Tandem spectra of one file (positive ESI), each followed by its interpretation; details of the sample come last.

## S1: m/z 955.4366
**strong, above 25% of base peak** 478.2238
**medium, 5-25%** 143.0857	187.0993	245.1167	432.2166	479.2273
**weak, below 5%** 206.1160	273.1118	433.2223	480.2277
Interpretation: Ion formula probably C56H63N2O12+. Another ion of the same compound would help confirm this. (p = 0.52). Retention time: 5.5 min.

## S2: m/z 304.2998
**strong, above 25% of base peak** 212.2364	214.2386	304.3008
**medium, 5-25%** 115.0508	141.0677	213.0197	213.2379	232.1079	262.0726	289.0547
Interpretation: Ion formula probably C21H38N+. Much of the strong signal is not assigned to this ion. Retention time: 5.6 min.

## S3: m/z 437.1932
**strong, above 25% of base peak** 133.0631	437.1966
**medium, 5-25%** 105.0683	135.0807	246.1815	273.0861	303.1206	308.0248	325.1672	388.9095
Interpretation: Ion formula probably C24H30NaO6+. Another ion of the same compound would help confirm this. Retention time: 5.6 min.

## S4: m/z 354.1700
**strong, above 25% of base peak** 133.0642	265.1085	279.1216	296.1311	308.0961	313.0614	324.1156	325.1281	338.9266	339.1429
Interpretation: Ion formula probably C21H24NO4+. Much of the strong signal is not assigned to this ion. Retention time: 5.6 min.

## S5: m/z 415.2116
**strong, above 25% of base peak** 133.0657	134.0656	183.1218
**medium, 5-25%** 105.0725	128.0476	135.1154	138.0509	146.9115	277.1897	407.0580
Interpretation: Ion formula probably C24H31O6+. This scan alone may not settle the call. Retention time: 5.7 min.

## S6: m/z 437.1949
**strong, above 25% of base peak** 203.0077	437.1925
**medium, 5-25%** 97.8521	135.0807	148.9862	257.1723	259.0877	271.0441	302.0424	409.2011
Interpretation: Precursor loses CO to 409.2011. Ion formula probably C24H30NaO6+. Another ion of the same compound would help confirm this. Much of the strong signal is not assigned to this ion. Retention time: 5.8 min.

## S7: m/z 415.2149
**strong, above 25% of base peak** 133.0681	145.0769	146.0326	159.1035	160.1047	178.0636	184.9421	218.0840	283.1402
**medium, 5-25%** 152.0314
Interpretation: Ion formula probably C24H31O6+. This scan alone may not settle the call. Much of the strong signal is not assigned to this ion. Retention time: 5.8 min.

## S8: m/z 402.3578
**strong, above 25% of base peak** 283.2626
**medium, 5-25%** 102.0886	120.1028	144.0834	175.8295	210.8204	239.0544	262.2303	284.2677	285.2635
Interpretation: Ion formula probably C23H48NO4+. (p = 0.70). Retention time: 5.9 min.
Candidates, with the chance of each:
- 2-hexadecanoyloxyethyl-bis(2-hydroxyethyl)-methylazanium, CCCCCCCCCCCCCCCC(=O)OCC[N+](C)(CCO)CCO as [M]+ 7%
- CCCCCCCCCCCCCCCC(=O)OCCN(C)CCOCCO as [M+H]+ (in silico) 3%
- none of these 90%

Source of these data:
Instrument: maXis
Material: natural product library compound MLS001139239
Run type: standard
Method: Bruker maXis qTOF, positive ESI, C18 reversed phase LC-MS/MS
Study: NIH Natural Products Library
